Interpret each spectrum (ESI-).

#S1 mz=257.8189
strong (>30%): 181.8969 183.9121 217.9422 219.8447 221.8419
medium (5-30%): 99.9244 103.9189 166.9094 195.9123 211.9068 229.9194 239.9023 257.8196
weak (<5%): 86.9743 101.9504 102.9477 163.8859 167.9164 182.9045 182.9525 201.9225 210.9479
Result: Reads as inorganic or metal-containing ion. The spectrum may be mixed. Retention time: 287 s. Collision energy 40.

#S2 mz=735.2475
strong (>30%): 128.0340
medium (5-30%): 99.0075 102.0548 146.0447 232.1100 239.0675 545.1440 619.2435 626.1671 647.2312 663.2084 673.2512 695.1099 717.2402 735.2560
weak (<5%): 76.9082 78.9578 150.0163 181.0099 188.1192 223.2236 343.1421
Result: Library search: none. Formula: undetermined. Retention time: 299 s. Collision energy 40.

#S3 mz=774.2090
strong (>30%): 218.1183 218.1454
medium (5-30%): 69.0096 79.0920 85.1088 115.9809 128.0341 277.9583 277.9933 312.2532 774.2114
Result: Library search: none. Formula: undetermined. Retention time: 300 s. Collision energy 40.

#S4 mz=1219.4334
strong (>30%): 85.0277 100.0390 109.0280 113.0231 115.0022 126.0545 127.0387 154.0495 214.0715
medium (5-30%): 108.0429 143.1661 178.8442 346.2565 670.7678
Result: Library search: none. Formula: undetermined. The spectrum may be mixed. Retention time: 304 s. Collision energy 40.

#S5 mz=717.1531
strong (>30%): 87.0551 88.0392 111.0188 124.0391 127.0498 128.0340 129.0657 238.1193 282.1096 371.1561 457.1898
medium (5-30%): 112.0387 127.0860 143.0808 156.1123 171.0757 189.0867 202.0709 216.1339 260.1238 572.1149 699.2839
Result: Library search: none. Formula: undetermined. The spectrum may be mixed. Retention time: 304 s. Collision energy 40.

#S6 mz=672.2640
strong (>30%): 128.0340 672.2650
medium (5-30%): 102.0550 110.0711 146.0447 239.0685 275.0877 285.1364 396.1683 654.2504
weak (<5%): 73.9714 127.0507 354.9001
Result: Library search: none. Formula: undetermined. Retention time: 305 s. Collision energy 40.

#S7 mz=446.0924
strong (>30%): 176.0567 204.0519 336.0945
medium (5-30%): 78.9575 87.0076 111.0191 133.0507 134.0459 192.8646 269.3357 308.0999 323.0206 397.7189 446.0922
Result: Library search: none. Formula: undetermined. Retention time: 306 s. Collision energy 40.

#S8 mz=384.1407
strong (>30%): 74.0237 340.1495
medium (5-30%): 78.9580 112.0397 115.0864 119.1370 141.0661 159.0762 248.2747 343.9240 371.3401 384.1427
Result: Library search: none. Ranked ion formulas (unconfirmed): C16H22N3O8- (64% of fragment height). Mass differences fit CO2 to 340.1495. Retention time: 307 s. Collision energy 40.

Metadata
Sample origin: Edwardsiella tarda
Mass spectrometer: Agilent 6470A
Treatment: control (no arginine)
Time: 5 h
Strain: ATCC 15947
Material: Bacterial cells
Medium: M9 minimal medium
Sample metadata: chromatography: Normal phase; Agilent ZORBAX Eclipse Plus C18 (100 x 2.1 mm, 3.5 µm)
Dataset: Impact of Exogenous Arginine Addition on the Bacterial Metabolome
